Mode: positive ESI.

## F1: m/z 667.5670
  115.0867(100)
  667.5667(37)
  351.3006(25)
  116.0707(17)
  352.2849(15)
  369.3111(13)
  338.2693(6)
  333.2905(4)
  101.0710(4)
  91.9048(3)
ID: Low-mass fragments fit 116.0707 C5H10NO2+, 115.0867 C5H11N2O+. No formula scored well. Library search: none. Eluted at 9.8 min.

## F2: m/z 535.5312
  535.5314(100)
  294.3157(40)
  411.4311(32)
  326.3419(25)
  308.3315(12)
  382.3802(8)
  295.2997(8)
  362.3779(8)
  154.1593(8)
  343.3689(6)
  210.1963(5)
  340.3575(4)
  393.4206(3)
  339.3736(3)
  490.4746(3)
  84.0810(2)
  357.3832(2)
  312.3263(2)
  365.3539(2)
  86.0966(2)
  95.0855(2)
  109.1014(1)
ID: Best ion formula, uncertain: C33H67N4O+. Estimated probability 0.56. Eluted at 9.8 min.
Peak assignments: 84.0810 = C5H10N+; 154.1593 = C10H20N+; 210.1963 = C12H24N3+; 294.3157 = C20H40N+; 295.2997 = C20H39O+; 308.3315 = C21H42N+; 312.3263 = C20H42NO+; 326.3419 = C21H44NO+; 339.3736 = C22H47N2+ (loss of C11H20N2O); 340.3575 = C22H46NO+ (loss of C11H21N3); 343.3689 = C21H47N2O+ (loss of C12H20N2); 357.3832 = C22H49N2O+ (loss of C11H18N2); 362.3779 = C25H48N+ (loss of C8H19N3O); 365.3539 = C23H45N2O+ (loss of C10H22N2); 382.3802 = C23H48N3O+ (loss of C10H19N); 393.4206 = C26H53N2+ (loss of C7H14N2O); 411.4311 = C26H55N2O+ (loss of C7H12N2); 490.4746 = C31H60N3O+ (loss of C2H7N); 535.5314 = precursor

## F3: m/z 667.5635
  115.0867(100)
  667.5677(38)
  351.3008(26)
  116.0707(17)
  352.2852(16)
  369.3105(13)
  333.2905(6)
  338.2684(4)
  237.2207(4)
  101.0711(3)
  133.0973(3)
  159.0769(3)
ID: Low-mass fragments fit 116.0707 C5H10NO2+, 115.0867 C5H11N2O+. No formula scored well. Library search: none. Eluted at 9.9 min.

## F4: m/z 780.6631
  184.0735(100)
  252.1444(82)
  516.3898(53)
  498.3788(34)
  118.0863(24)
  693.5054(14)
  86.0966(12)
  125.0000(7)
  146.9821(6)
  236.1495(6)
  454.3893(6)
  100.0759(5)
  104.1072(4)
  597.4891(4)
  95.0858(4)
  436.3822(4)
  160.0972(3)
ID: Low-mass fragments fit 118.0863 C5H12NO2+, 86.0966 C5H12N+. No formula scored well. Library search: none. Eluted at 9.9 min.

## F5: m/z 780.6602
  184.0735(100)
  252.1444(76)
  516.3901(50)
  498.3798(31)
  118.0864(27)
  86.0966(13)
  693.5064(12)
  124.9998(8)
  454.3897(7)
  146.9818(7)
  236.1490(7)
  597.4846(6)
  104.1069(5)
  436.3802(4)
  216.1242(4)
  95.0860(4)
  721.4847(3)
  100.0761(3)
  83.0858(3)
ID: Low-mass fragments fit 118.0864 C5H12NO2+, 86.0966 C5H12N+. No formula scored well. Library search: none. Eluted at 9.9 min.

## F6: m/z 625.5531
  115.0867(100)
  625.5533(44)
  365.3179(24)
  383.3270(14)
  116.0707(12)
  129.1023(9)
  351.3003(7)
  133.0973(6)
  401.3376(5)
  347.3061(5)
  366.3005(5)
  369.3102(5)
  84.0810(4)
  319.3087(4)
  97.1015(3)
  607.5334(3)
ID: C37H73N2O5+; most likely C37H72N2O5 as [M+H]+. No structure assigned. Class: Carboxylic acids and derivatives. Estimated probability 0.98. Eluted at 9.9 min.
Ranked candidates for C37H72N2O5 [M+H]+: Ornithine-containing lipid, CC(C)CCCCCCCCCCCC(=O)OC(CCCCCCCCCCCC(C)C)CC(=O)NC(CCCN)C(=O)O: 14%; CCCCCCCCCCCCCCCC(=O)OC(CCCCCCCC)CCCCCCC(=O)NC(CCCN)C(=O)O: 4%; other: 82%
Peak assignments: 84.0810 = C5H10N+; 115.0867 = C5H11N2O+; 116.0707 = C5H10NO2+; 129.1023 = C6H13N2O+; 133.0973 = C5H13N2O2+; 351.3003 = C21H39N2O2+; 365.3179 = C22H41N2O2+; 366.3005 = C22H40NO3+; 369.3102 = C21H41N2O3+; 383.3270 = C22H43N2O3+; 401.3376 = C22H45N2O4+; 625.5533 = precursor

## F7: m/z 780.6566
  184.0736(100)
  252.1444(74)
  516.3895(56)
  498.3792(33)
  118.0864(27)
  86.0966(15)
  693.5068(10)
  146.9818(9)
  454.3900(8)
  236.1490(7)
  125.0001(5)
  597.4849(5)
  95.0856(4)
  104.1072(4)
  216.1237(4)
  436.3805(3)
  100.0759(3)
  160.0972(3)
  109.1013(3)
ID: Low-mass fragments fit 118.0864 C5H12NO2+, 86.0966 C5H12N+. No formula scored well. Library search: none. Eluted at 9.9 min.

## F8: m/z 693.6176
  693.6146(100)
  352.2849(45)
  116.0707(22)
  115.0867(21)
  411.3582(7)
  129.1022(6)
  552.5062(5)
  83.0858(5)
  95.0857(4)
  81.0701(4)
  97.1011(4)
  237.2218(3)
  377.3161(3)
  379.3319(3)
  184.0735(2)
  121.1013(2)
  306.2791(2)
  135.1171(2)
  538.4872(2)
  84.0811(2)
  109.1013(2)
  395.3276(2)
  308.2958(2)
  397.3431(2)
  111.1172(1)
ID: C42H81N2O5+; most likely C42H80N2O5 as [M+H]+. No structure assigned. Class: Carboxylic acids and derivatives. A better scan would help confirm this. Estimated probability 0.82. Eluted at 9.9 min.
Ranked candidates for C42H80N2O5 [M+H]+: CCCCCCCCC=CCCCCCCCC(=O)OC(CCCCCCCCCC)CCCCCCCC(=O)NC(CCCN)C(=O)O: 12%; CCCCCCCCC=CCCCCCCCC(=O)OC(CCCCCCCCCCCCCCCC)CC(=O)NC(CCCN)C(=O)O (in silico): 5%; CCCCCCCCCCCCCCCC(CC(=O)NC(CCCN)C(=O)O)OC(=O)CCCCCCCCCC1CC1CCCCCC: 4%; other: 79%
Peak assignments: 81.0701 = C6H9+; 83.0858 = C6H11+; 84.0811 = C5H10N+; 95.0857 = C7H11+; 97.1011 = C7H13+; 115.0867 = C5H11N2O+; 116.0707 = C5H10NO2+; 121.1013 = C9H13+; 129.1022 = C6H13N2O+; 135.1171 = C10H15+; 237.2218 = C16H29O+; 306.2791 = C20H36NO+; 352.2849 = C21H38NO3+; 377.3161 = C23H41N2O2+; 379.3319 = C23H43N2O2+; 411.3582 = C24H47N2O3+; 538.4872 = C33H64NO4+ (loss of C9H17NO); 693.6146 = precursor

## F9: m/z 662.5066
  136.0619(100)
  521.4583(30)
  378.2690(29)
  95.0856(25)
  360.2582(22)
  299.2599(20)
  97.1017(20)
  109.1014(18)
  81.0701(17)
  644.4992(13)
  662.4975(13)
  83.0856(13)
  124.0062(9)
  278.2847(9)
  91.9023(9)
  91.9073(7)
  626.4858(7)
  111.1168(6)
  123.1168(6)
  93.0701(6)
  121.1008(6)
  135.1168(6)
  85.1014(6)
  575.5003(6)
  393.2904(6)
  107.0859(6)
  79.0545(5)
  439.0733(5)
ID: Losses from the precursor: H2O to 644.4992. Low-mass fragments fit 111.1168 C8H15+, 107.0859 C8H11+, 97.1017 C7H13+, 85.1014 C6H13+, 83.0856 C6H11+, 81.0701 C6H9+, 79.0545 C6H7+. Candidate ion formulas, none certain: C36H72NO7S+ (93% of fragment height). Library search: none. Eluted at 9.9 min.

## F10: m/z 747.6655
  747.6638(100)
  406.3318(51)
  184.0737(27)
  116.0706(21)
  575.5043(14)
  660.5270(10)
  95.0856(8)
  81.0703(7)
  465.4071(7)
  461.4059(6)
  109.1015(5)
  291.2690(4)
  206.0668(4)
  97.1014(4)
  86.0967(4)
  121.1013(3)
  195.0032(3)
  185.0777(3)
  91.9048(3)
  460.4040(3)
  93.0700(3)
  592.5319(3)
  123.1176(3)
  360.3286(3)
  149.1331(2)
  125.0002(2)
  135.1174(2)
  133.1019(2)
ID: Low-mass fragments fit 116.0706 C5H10NO2+, 109.1015 C8H13+, 97.1014 C7H13+, 86.0967 C5H12N+, 81.0703 C6H9+. No formula scored well. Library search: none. Eluted at 9.9 min.

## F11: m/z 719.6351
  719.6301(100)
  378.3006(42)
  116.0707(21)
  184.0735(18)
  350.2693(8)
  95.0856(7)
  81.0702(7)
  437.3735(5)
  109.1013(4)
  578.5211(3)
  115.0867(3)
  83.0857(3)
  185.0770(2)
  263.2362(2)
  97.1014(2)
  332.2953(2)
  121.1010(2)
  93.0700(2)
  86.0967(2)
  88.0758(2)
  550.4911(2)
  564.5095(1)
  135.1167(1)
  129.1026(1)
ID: Low-mass fragments fit 116.0707 C5H10NO2+, 115.0867 C5H11N2O+, 97.1014 C7H13+, 83.0857 C6H11+, 81.0702 C6H9+. No formula scored well. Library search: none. Eluted at 9.9 min.

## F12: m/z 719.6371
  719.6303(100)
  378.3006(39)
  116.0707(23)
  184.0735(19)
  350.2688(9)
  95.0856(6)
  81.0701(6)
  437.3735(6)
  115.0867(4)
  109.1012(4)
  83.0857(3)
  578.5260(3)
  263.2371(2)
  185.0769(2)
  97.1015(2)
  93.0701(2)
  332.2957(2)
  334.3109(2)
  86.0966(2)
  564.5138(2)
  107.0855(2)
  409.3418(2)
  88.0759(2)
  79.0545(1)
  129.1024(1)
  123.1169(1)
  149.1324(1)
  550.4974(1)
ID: Low-mass fragments fit 116.0707 C5H10NO2+, 115.0867 C5H11N2O+, 97.1015 C7H13+, 83.0857 C6H11+. No formula scored well. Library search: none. Eluted at 9.9 min.

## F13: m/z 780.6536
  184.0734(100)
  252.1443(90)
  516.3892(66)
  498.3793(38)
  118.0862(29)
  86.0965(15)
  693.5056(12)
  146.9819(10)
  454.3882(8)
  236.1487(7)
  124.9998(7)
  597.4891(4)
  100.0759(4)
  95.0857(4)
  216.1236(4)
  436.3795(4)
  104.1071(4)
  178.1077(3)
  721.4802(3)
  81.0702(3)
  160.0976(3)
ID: Low-mass fragments fit 118.0862 C5H12NO2+, 86.0965 C5H12N+. No formula scored well. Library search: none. Eluted at 9.9 min.

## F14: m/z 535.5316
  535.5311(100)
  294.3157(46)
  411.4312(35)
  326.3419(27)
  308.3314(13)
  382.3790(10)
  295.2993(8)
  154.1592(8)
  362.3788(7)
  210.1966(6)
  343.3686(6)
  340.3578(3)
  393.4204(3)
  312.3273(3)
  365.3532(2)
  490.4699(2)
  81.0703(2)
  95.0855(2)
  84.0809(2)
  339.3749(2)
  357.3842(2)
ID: Best ion formula, uncertain: C33H67N4O+. Estimated probability 0.56. Eluted at 9.9 min.
Peak assignments: 81.0703 = C6H9+; 84.0809 = C5H10N+; 95.0855 = C7H11+; 154.1592 = C10H20N+; 210.1966 = C12H24N3+; 294.3157 = C20H40N+; 295.2993 = C20H39O+; 308.3314 = C21H42N+; 312.3273 = C20H42NO+; 326.3419 = C21H44NO+; 339.3749 = C22H47N2+ (loss of C11H20N2O); 340.3578 = C22H46NO+ (loss of C11H21N3); 343.3686 = C21H47N2O+ (loss of C12H20N2); 362.3788 = C25H48N+ (loss of C8H19N3O); 365.3532 = C23H45N2O+ (loss of C10H22N2); 382.3790 = C23H48N3O+ (loss of C10H19N); 393.4204 = C26H53N2+ (loss of C7H14N2O); 411.4312 = C26H55N2O+ (loss of C7H12N2); 490.4699 = C31H60N3O+ (loss of C2H7N); 535.5311 = precursor

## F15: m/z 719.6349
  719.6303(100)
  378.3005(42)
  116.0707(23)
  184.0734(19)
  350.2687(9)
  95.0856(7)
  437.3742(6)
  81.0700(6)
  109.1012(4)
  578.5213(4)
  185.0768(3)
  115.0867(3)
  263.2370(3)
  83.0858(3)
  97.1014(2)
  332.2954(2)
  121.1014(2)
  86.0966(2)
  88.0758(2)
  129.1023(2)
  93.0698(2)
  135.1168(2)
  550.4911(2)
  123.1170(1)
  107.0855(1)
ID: Low-mass fragments fit 116.0707 C5H10NO2+, 115.0867 C5H11N2O+, 83.0858 C6H11+. No formula scored well. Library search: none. Eluted at 9.9 min.

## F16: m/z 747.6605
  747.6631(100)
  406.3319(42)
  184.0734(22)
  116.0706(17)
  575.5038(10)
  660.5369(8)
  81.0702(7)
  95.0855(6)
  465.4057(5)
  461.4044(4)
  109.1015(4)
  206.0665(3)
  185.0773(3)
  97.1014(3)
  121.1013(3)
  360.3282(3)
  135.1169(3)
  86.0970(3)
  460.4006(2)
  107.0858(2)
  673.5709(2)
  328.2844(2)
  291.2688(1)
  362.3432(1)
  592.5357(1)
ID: Low-mass fragments fit 116.0706 C5H10NO2+, 109.1015 C8H13+, 97.1014 C7H13+, 86.0970 C5H12N+, 81.0702 C6H9+. No formula scored well. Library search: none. Eluted at 10.0 min.

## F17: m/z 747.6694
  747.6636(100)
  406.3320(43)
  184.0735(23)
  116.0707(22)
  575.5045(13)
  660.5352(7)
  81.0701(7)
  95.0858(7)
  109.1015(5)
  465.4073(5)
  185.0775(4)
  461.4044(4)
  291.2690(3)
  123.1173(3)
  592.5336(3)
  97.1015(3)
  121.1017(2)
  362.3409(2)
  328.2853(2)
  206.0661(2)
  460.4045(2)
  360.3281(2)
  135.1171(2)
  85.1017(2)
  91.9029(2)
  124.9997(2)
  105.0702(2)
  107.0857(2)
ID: Low-mass fragments fit 123.1173 C9H15+, 121.1017 C9H13+, 116.0707 C5H10NO2+, 109.1015 C8H13+, 97.1015 C7H13+. No formula scored well. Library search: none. Eluted at 10.0 min.

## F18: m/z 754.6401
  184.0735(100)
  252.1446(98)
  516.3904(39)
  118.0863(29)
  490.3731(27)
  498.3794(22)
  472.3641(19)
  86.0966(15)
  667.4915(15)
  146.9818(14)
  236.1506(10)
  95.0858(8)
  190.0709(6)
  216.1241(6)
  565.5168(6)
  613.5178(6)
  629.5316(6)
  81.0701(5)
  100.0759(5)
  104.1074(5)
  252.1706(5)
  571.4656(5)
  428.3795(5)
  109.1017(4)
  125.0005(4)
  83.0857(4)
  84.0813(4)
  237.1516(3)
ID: Low-mass fragments fit 118.0863 C5H12NO2+, 104.1074 C5H14NO+, 95.0858 C7H11+, 86.0966 C5H12N+. No formula scored well. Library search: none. Eluted at 10.0 min.

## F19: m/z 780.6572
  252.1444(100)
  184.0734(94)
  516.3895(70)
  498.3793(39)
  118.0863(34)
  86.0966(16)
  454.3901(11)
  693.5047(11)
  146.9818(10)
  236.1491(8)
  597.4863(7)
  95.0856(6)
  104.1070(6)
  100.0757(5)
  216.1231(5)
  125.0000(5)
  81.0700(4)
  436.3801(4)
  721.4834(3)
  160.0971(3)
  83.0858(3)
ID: Low-mass fragments fit 118.0863 C5H12NO2+, 104.1070 C5H14NO+, 86.0966 C5H12N+. No formula scored well. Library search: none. Eluted at 10.0 min.

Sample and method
MS platform: Q Exactive
Run type: blank
Title: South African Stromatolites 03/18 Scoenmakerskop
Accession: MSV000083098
